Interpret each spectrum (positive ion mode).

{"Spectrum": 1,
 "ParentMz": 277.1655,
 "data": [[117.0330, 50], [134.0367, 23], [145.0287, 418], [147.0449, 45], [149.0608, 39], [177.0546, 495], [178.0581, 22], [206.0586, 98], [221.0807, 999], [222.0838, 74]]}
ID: Best ion formula, uncertain: C14H21N4O2+. A better scan would help confirm this. Much of the strong signal is not assigned to this ion. RT = 2.8 min

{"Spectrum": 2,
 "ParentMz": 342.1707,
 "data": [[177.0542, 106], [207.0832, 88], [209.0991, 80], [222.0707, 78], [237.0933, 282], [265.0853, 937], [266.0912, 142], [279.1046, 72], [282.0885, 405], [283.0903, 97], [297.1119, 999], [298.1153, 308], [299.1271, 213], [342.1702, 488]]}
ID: Mass differences fit C2H7N to 297.1119. Formula candidates: C20H24NO4+ 0.88. If C20H24NO4+: assigned ions: 299.1271 C18H19O4+, 297.1119 C18H17O4+, 265.0853 C17H13O3+, 177.0542 C10H9O3+. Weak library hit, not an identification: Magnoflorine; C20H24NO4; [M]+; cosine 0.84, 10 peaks. RT = 3.3 min

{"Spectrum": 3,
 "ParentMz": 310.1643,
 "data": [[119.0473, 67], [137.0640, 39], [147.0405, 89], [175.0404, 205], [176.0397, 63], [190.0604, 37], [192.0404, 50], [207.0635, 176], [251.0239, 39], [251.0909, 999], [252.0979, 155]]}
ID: Mass differences fit C3H9N to 251.0909. Formula candidates: C16H24NO5+ 0.08. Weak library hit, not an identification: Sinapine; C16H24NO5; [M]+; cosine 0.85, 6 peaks. RT = 3.6 min

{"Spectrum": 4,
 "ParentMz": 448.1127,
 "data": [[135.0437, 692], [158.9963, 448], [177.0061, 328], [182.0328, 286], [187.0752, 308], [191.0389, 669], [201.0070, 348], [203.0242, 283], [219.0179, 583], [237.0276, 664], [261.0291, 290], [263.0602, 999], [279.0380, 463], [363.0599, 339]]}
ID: Reads as calcium adduct ion (CaC16H26NO11+). Estimated probability 0.52. RT = 4.2 min

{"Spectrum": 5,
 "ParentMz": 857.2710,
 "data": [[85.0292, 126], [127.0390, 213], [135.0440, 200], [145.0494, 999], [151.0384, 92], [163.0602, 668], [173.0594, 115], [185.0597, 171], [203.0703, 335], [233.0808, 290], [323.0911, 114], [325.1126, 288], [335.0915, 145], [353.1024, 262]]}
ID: [M+H]+ of C38H48O22; a weak lead is OCC1OC(OCC2OC(Oc3cc4c(cc3C3OCC5C(c6ccc7c(c6)OCO7)OCC35)OCO4)C(OC3OC(CO)C(O)C(O)C3O)C(O)C2O)C(O)C(O)C1O or something close to it. Estimated probability 0.52. RT = 4.2 min.
Possible structures for C38H48O22 [M+H]+ (probability): OCC1OC(OCC2OC(Oc3cc4c(cc3C3OCC5C(c6ccc7c(c6)OCO7)OCC35)OCO4)C(OC3OC(CO)C(O)C(O)C3O)C(O)C2O)C(O)C(O)C1O (0.27); OCC1OC(OCC2OC(Oc3cc4c(cc3C3OCC5C(c6ccc7c(c6)OCO7)OCC35)OCO4)C(O)C(OC3OC(CO)C(O)C(O)C3O)C2O)C(O)C(O)C1O (0.12); OCC1OC(OCC2OC(OCC3OC(Oc4cc5c(cc4C4OCC6C(c7ccc8c(c7)OCO8)OCC46)OCO5)C(O)C(O)C3O)C(O)C(O)C2O)C(O)C(O)C1O (0.07); not listed (0.54)
Assigned peaks: 85.0292 C4H5O2+; 127.0390 C6H7O3+; 135.0440 C8H7O2+; 145.0494 C6H9O4+; 151.0384 C8H7O3+; 163.0602 C6H11O5+; 173.0594 C11H9O2+; 185.0597 C12H9O2+; 203.0703 C12H11O3+; 233.0808 C13H13O4+; 323.0911 C19H15O5+; 325.1126 C12H21O10+; 335.0915 C20H15O5+; 353.1024 C20H17O6+

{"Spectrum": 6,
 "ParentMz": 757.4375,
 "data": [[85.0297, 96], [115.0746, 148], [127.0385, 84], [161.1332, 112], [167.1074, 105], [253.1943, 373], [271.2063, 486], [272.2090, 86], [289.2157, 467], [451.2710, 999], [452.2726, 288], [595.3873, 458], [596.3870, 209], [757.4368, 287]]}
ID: [M+H]+ of C39H64O14; a weak lead is CC1CCC2(OC1)OC1CC3C4CC(OC5OC(CO)C(OC6OC(CO)C(O)C(O)C6O)C(O)C5O)C5CC(O)CCC5(C)C4CCC3(C)C1C2C or something close to it. Estimated probability 0.51. RT = 4.2 min.
Assigned peaks: 115.0746 C6H11O2+; 127.0385 C6H7O3+; 161.1332 C12H17+; 167.1074 C10H15O2+; 253.1943 C19H25+; 271.2063 C19H27O+; 289.2157 C19H29O2+; 451.2710 C25H39O7+; 757.4368 C39H65O14+ (precursor)

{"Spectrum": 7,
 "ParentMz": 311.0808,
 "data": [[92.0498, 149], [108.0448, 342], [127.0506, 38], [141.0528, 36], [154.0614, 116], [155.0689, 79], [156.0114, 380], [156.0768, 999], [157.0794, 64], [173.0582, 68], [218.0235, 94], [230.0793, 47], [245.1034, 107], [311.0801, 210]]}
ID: [M+H]+ of C12H14N4O4S, probably Sulfadimethoxine, COc1cc(NS(=O)(=O)c2ccc(N)cc2)nc(OC)n1. Estimated probability 0.79. RT = 4.3 min.
Possible structures for C12H14N4O4S [M+H]+ (probability): Sulfadimethoxine, COc1cc(NS(=O)(=O)c2ccc(N)cc2)nc(OC)n1 (0.79); sulphamoprine, COc1cc(OC)nc(NS(=O)(=O)c2ccc(N)cc2)n1 (0.09); Sulfadoxine, COc1ncnc(NS(=O)(=O)c2ccc(N)cc2)c1OC (0.05); not listed (0.07)
Assigned peaks: 92.0498 C6H6N+; 108.0448 C6H6NO+; 154.0614 C6H8N3O2+; 156.0114 C6H6NO2S+; 156.0768 C6H10N3O2+; 218.0235 C6H8N3O4S+ (loss of C6H7N); 245.1034 C12H13N4O2+ (loss of H2O2S); 311.0801 C12H15N4O4S+ (precursor)

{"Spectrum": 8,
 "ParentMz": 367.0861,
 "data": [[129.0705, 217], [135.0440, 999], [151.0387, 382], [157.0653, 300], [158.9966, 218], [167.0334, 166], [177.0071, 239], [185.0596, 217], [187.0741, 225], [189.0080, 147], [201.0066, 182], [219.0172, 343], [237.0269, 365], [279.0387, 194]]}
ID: Reads as calcium adduct ion (CaC7H23N2O12+). Estimated probability 0.55. RT = 4.5 min

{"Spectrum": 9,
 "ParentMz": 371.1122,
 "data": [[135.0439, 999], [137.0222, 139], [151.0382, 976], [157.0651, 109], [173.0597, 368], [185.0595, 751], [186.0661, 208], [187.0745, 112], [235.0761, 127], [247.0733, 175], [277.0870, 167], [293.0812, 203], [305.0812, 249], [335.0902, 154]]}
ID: [M+H]+ of C20H18O7; a weak lead is Oc1c(C2OCC3C(c4ccc5c(c4)OCO5)OCC23)ccc2c1OCO2 or something close to it. Estimated probability 0.51. RT = 4.5 min.
Possible structures for C20H18O7 [M+H]+ (probability): sesamolin, c1cc2c(cc1OC1OCC3C(c4ccc5c(c4)OCO5)OCC13)OCO2 (0.30); Episesaminol, Oc1cc2c(cc1C1OCC3C(c4ccc5c(c4)OCO5)OCC13)OCO2 (0.30); Oc1cc(C2OCC3C(c4ccc5c(c4)OCO5)OCC23)cc2c1OCO2 (0.05); Oc1c(C2OCC3C(c4ccc5c(c4)OCO5)OCC23)ccc2c1OCO2 (0.05); c1cc2c(cc1C1OCC3C(COC3c3ccc4c(c3)OCO4)O1)OCO2 (0.05); not listed (0.25)
Assigned peaks: 135.0439 C8H7O2+; 151.0382 C8H7O3+; 157.0651 C11H9O+; 173.0597 C11H9O2+; 185.0595 C12H9O2+; 235.0761 C16H11O2+; 277.0870 C18H13O3+ (loss of C2H6O4); 293.0812 C18H13O4+ (loss of C2H6O3); 305.0812 C19H13O4+ (loss of CH6O3)

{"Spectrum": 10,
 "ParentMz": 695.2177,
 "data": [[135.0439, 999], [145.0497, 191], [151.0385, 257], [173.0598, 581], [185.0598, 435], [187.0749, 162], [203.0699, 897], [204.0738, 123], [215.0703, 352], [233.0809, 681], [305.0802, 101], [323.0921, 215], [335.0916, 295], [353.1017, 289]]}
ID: [M+H]+ of C32H38O17; a weak lead is OCC1OC(OC2C(O)C(CO)OC(Oc3cc4c(cc3C3OCC5C(c6ccc7c(c6)OCO7)OCC35)OCO4)C2O)C(O)C(O)C1O or something close to it. Estimated probability 0.52. RT = 4.5 min.
Possible structures for C32H38O17 [M+H]+ (probability): Neocuscutoside C, OCC1OC(OCC2OC(Oc3cc4c(cc3C3OCC5C(c6ccc7c(c6)OCO7)OCC35)OCO4)C(O)C(O)C2O)C(O)C(O)C1O (0.20); Sesaminol glucosyl-(1->2)-glucoside, OCC1OC(OC2C(Oc3cc4c(cc3C3OCC5C(c6ccc7c(c6)OCO7)OCC35)OCO4)OC(CO)C(O)C2O)C(O)C(O)C1O (0.16); OCC1OC(OC2C(CO)OC(Oc3cc4c(cc3C3OCC5C(c6ccc7c(c6)OCO7)OCC35)OCO4)C(O)C2O)C(O)C(O)C1O (0.07); OCC1OC(OC2C(O)C(CO)OC(Oc3cc4c(cc3C3OCC5C(c6ccc7c(c6)OCO7)OCC35)OCO4)C2O)C(O)C(O)C1O (0.04); not listed (0.53)
Assigned peaks: 135.0439 C8H7O2+; 145.0497 C6H9O4+; 151.0385 C8H7O3+; 173.0598 C11H9O2+; 185.0598 C12H9O2+; 187.0749 C12H11O2+; 203.0699 C12H11O3+; 215.0703 C13H11O3+; 233.0809 C13H13O4+; 305.0802 C19H13O4+; 323.0921 C19H15O5+; 335.0916 C20H15O5+; 353.1017 C20H17O6+

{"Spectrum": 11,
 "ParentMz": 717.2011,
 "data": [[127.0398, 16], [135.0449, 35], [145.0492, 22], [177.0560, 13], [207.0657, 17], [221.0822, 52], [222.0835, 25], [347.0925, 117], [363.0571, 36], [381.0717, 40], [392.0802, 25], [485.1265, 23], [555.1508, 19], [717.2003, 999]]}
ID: [M+Na]+ of C32H38O17; a weak lead is Sesaminol glucosyl-(1->2)-glucoside, OCC1OC(OC2C(Oc3cc4c(cc3C3OCC5C(c6ccc7c(c6)OCO7)OCC35)OCO4)OC(CO)C(O)C2O)C(O)C(O)C1O or something close to it. Class: Lignan glycosides. Estimated probability 0.51. RT = 4.6 min.
Possible structures for C32H38O17 [M+Na]+ (probability): Sesaminol glucosyl-(1->2)-glucoside, OCC1OC(OC2C(Oc3cc4c(cc3C3OCC5C(c6ccc7c(c6)OCO7)OCC35)OCO4)OC(CO)C(O)C2O)C(O)C(O)C1O (0.19); Neocuscutoside C, OCC1OC(OCC2OC(Oc3cc4c(cc3C3OCC5C(c6ccc7c(c6)OCO7)OCC35)OCO4)C(O)C(O)C2O)C(O)C(O)C1O (0.05); OCC1OC(OC2C(CO)OC(Oc3cc4c(cc3C3OCC5C(c6ccc7c(c6)OCO7)OCC35)OCO4)C(O)C2O)C(O)C(O)C1O (0.04); OCC1OC(OC2C(O)C(CO)OC(Oc3cc4c(cc3C3OCC5C(c6ccc7c(c6)OCO7)OCC35)OCO4)C2O)C(O)C(O)C1O (0.04); not listed (0.68)
Assigned peaks: 127.0398 C6H7O3+; 135.0449 C8H7O2+; 145.0492 C6H9O4+; 207.0657 C11H11O4+; 347.0925 C21H15O5+; 363.0571 C13H15O12+; 485.1265 C19H26NaO13+; 555.1508 C28H27O12+; 717.2003 C32H38NaO17+ (precursor)

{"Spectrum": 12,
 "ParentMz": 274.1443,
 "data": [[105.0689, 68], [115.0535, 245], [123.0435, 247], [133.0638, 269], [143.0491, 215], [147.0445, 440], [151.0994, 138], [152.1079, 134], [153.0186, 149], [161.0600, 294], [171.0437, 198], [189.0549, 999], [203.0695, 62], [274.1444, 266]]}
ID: [M+H]+ of C16H19NO3; best candidate, uncertain: O=C(C=CC=Cc1ccc(O)c(O)c1)N1CCCCC1. Estimated probability 0.65. RT = 4.8 min.
Possible structures for C16H19NO3 [M+H]+ (probability): O=C(C=CC=Cc1ccc(O)c(O)c1)N1CCCCC1 (0.65); O=C(C=CC=Cc1cccc(O)c1O)N1CCCCC1 (in silico) (0.03); not listed (0.32)
Assigned peaks: 115.0535 C9H7+; 123.0435 C7H7O2+; 143.0491 C10H7O+; 147.0445 C9H7O2+; 151.0994 C9H13NO+•; 152.1079 C9H14NO+; 161.0600 C10H9O2+; 171.0437 C11H7O2+; 189.0549 C11H9O3+ (loss of C5H11N); 203.0695 C12H11O3+ (loss of C4H9N); 274.1444 C16H20NO3+ (precursor)

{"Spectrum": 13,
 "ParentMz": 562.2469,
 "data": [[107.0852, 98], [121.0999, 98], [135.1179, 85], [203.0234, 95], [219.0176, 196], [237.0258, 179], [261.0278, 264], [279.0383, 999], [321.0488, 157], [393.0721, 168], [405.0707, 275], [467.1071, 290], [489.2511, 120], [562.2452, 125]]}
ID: Small ions: 107.0852 C8H11+. No formula scored well. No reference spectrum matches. RT = 4.9 min

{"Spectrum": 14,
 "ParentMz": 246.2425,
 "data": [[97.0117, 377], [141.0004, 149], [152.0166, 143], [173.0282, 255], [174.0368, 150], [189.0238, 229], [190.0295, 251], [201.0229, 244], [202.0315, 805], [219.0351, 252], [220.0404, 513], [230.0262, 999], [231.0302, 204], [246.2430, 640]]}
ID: Composition C14H32NO2+; not identified further. A better scan would help confirm this. Much of the strong signal is not assigned to this ion. RT = 5.1 min

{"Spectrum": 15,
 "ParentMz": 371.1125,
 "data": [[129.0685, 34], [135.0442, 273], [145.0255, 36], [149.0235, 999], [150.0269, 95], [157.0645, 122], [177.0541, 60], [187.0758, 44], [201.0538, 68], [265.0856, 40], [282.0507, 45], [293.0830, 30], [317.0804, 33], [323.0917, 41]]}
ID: [M+H]+ of C20H18O7; a weak lead is OC1OCC2C(c3ccc4c(c3)OCO4)OC(c3ccc4c(c3)OCO4)C12 or something close to it. Estimated probability 0.50. RT = 5.4 min.
Possible structures for C20H18O7 [M+H]+ (probability): Sesaminone, O=C(c1ccc2c(c1)OCO2)C1COC(c2ccc3c(c2)OCO3)C1CO (0.15); 4-Hydroxysesamin, OC1OC(c2ccc3c(c2)OCO3)C2COC(c3ccc4c(c3)OCO4)C12 (0.09); paulownin, OC12COC(c3ccc4c(c3)OCO4)C1COC2c1ccc2c(c1)OCO2 (0.07); OC1OCC2C(c3ccc4c(c3)OCO4)OC(c3ccc4c(c3)OCO4)C12 (0.03); OC1(c2ccc3c(c2)OCO3)OCC2C(c3ccc4c(c3)OCO4)OCC21 (in silico) (0.03); not listed (0.63)
Assigned peaks: 135.0442 C8H7O2+; 149.0235 C8H5O3+; 157.0645 C11H9O+; 177.0541 C10H9O3+; 187.0758 C12H11O2+; 265.0856 C17H13O3+; 323.0917 C19H15O5+ (loss of CH4O2)

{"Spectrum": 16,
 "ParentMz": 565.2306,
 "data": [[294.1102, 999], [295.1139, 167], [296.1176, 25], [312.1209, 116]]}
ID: Best ion formula, uncertain: C32H34N2NaO6+. Estimated probability 0.88. RT = 5.6 min.
Assigned peaks: 294.1102 C16H17NNaO3+; 312.1209 C16H19NNaO4+

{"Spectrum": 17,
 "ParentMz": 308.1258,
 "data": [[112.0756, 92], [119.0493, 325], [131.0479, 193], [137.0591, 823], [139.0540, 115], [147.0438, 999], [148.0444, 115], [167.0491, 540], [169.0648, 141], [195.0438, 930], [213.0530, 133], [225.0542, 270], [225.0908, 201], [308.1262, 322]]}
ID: Best ion formula, uncertain: C17H19NNaO3+. Estimated probability 0.66. RT = 6.1 min.
Possible structures for C17H19NO3 [M+Na]+ (probability): Coclaurine, COc1cc2c(cc1O)C(Cc1ccc(O)cc1)NCC2 (0.08); Piperine, O=C(C=CC=Cc1ccc2c(c1)OCO2)N1CCCCC1 (0.05); not listed (0.87)
Assigned peaks: 112.0756 C6H10NO+; 119.0493 C8H7O+; 131.0479 C7H8NaO+; 137.0591 C8H9O2+; 139.0540 C11H7+; 147.0438 C9H7O2+; 167.0491 C12H7O+; 169.0648 C12H9O+; 195.0438 C13H7O2+; 213.0530 C11H10NaO3+ (loss of C6H9N); 225.0542 C14H9O3+ (loss of C3H10NNa); 225.0908 C15H13O2+ (loss of C2H6NNaO); 308.1262 C17H19NNaO3+ (precursor)

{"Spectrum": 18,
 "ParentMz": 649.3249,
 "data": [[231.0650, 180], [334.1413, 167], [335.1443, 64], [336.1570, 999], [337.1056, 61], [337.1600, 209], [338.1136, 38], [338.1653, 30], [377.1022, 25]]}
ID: Best ion formula, uncertain: C38H46N2NaO6+. Estimated probability 0.83. RT = 6.5 min.
Assigned peaks: 231.0650 C13H11O4+; 334.1413 C19H21NNaO3+; 336.1570 C19H23NNaO3+; 337.1056 C18H18NaO5+

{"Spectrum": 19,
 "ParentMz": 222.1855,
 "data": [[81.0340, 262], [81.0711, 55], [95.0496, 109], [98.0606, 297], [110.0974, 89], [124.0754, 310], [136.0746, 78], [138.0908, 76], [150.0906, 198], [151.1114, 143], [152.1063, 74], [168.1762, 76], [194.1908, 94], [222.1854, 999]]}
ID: Likely the lipid FA 10:2 amide of pyrrolidine (C14H23NO, [M+H]+). Estimated probability 0.82. RT = 6.6 min.
Assigned peaks: 81.0340 C5H5O+; 95.0496 C6H7O+; 98.0606 C5H8NO+; 110.0974 C7H12N+; 124.0754 C7H10NO+ (loss of C7H14); 138.0908 C8H12NO+ (loss of C6H12); 150.0906 C9H12NO+ (loss of C5H12); 151.1114 C10H15O+ (loss of C4H9N); 152.1063 C9H14NO+ (loss of C5H10); 194.1908 C13H24N+ (loss of CO); 222.1854 C14H24NO+ (precursor)

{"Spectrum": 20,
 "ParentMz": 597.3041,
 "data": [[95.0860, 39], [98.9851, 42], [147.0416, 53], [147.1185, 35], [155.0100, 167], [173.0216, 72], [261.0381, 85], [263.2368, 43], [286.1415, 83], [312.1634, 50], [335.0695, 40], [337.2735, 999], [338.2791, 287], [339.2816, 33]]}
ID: A weak lead: LPI 18:2, C27H49O12P, [M+H]+. Estimated probability 0.66. RT = 6.6 min.
Assigned peaks: 98.9851 H4O4P+; 155.0100 C3H8O5P+; 173.0216 C3H10O6P+; 261.0381 C6H14O9P+; 263.2368 C18H31O+; 337.2735 C21H37O3+

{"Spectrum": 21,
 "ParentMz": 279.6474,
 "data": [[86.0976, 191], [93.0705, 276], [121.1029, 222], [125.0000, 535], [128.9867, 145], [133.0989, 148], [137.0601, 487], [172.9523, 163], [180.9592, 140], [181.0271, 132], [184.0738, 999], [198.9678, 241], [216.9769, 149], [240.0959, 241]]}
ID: No formula scored well. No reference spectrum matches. RT = 6.7 min

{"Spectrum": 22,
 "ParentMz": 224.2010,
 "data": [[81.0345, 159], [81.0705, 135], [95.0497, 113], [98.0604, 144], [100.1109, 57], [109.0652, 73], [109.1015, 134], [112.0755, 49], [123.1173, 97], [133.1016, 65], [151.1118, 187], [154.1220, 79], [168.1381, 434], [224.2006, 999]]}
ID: Likely the lipid FA 10:2 amide of isobutylamine (C14H25NO, [M+H]+). Estimated probability 0.77. RT = 6.8 min.
Assigned peaks: 81.0345 C5H5O+; 81.0705 C6H9+; 95.0497 C6H7O+; 98.0604 C5H8NO+; 109.0652 C7H9O+; 109.1015 C8H13+; 112.0755 C6H10NO+; 123.1173 C9H15+; 151.1118 C10H15O+ (loss of C4H11N); 154.1220 C9H16NO+ (loss of C5H10); 168.1381 C10H18NO+ (loss of C4H8); 224.2006 C14H26NO+ (precursor)

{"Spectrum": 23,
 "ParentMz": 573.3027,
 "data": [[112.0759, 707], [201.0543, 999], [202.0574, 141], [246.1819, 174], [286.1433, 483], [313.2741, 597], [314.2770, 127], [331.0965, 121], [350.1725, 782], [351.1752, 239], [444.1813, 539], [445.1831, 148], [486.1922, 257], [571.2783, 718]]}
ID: Composition C25H50O12P+; not identified further. A better scan would help confirm this. RT = 6.8 min

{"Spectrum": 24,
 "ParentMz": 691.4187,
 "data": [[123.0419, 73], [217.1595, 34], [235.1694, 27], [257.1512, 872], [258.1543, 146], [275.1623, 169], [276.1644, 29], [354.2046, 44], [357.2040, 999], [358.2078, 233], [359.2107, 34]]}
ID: Best ion formula, uncertain: C40H60NaO8+. Estimated probability 0.82. RT = 7.1 min.
Assigned peaks: 123.0419 C5H8NaO2+; 257.1512 C15H22NaO2+; 275.1623 C15H24NaO3+; 357.2040 C20H30NaO4+

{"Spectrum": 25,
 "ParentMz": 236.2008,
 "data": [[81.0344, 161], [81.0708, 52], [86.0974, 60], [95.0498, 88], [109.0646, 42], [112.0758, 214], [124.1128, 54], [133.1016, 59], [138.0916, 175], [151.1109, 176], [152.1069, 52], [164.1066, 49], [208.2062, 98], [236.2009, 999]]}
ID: Likely the lipid FA 10:2 amide of piperidine (C15H25NO, [M+H]+). Estimated probability 0.76. RT = 7.1 min.
Assigned peaks: 81.0344 C5H5O+; 81.0708 C6H9+; 86.0974 C5H12N+; 95.0498 C6H7O+; 109.0646 C7H9O+; 112.0758 C6H10NO+; 124.1128 C8H14N+; 133.1016 C10H13+; 138.0916 C8H12NO+ (loss of C7H14); 151.1109 C10H15O+ (loss of C5H11N); 152.1069 C9H14NO+ (loss of C6H12); 164.1066 C10H14NO+ (loss of C5H12); 208.2062 C14H26N+ (loss of CO); 236.2009 C15H26NO+ (precursor)

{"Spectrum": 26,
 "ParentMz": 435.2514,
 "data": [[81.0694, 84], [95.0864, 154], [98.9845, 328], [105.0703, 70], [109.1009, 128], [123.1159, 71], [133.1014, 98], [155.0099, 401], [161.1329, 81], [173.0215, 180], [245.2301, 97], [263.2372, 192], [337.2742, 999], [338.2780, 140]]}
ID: A weak lead: LPA 18:2, C21H39O7P, [M+H]+. Estimated probability 0.58. RT = 7.1 min.
Assigned peaks: 81.0694 C6H9+; 95.0864 C7H11+; 98.9845 H4O4P+; 105.0703 C8H9+; 109.1009 C8H13+; 133.1014 C10H13+; 155.0099 C3H8O5P+; 161.1329 C12H17+; 173.0215 C3H10O6P+; 263.2372 C18H31O+; 337.2742 C21H37O3+ (loss of H3PO4)

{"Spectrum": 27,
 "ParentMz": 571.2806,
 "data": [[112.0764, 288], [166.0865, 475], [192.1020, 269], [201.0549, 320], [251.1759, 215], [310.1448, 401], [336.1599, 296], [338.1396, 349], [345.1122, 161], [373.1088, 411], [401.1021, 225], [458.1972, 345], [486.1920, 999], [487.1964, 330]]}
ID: [M+H]+ of C34H38N2O6; a weak lead is O=C(C1C=CC(c2ccc3c(c2)OCO3)C(C=Cc2ccc3c(c2)OCO3)C1C(=O)N1CCCCC1)N1CCCCC1 or something close to it. Estimated probability 0.51. RT = 7.2 min.
Possible structures for C34H38N2O6 [M+H]+ (probability): O=C(C1C=CC(c2ccc3c(c2)OCO3)C(C=Cc2ccc3c(c2)OCO3)C1C(=O)N1CCCCC1)N1CCCCC1 (0.29); O=C(C1C=CC(c2ccc3c(c2)OCO3)C(C(=O)N2CCCCC2)C1C=Cc1ccc2c(c1)OCO2)N1CCCCC1 (0.13); Pipercyclobutanamide A(rel), O=C(C=CC1C(C=Cc2ccc3c(c2)OCO3)C(C(=O)N2CCCCC2)C1c1ccc2c(c1)OCO2)N1CCCCC1 (0.05); O=C(C=CC1C(c2ccc3c(c2)OCO3)C=CC(C(=O)N2CCCCC2)C1c1ccc2c(c1)OCO2)N1CCCCC1 (0.05); O=C(C1C(C=Cc2ccc3c(c2)OCO3)C(C=Cc2ccc3c(c2)OCO3)C1C(=O)N1CCCCC1)N1CCCCC1 (0.03); not listed (0.45)
Assigned peaks: 112.0764 C6H10NO+; 166.0865 C9H12NO2+; 192.1020 C11H14NO2+; 201.0549 C12H9O3+; 251.1759 C14H23N2O2+; 310.1448 C19H20NO3+; 336.1599 C21H22NO3+; 338.1396 C20H20NO4+; 345.1122 C22H17O4+; 401.1021 C24H17O6+; 458.1972 C28H28NO5+; 486.1920 C29H28NO6+ (loss of C5H11N)

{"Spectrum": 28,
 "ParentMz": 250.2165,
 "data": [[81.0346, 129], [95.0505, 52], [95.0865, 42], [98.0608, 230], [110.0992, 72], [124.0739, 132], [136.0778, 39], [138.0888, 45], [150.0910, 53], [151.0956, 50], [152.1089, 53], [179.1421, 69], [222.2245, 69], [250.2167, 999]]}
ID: Small ions: 150.0910 C9H12NO+. No formula scored well. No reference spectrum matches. RT = 7.5 min

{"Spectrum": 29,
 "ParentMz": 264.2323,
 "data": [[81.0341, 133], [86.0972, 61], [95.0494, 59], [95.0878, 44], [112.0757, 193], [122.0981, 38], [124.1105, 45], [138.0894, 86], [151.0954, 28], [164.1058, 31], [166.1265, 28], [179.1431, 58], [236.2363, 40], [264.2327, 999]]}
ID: Small ions: 112.0757 C6H10NO+, 95.0494 C6H7O+, 81.0341 C5H5O+. No formula scored well. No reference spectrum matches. RT = 7.9 min

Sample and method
Source given for the study: food metagenome
MS platform: maXis
Preparation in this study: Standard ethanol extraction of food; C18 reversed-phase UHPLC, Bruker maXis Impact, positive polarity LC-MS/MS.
Method: C18 RP-UHPLC, maXis Impact, positive LC-MS/MS
Material: Crackers_NS_as_to_sweet_or_nonsweet
Extract: ethanol
Project: GFOP - Food - Plate13 complex
Repository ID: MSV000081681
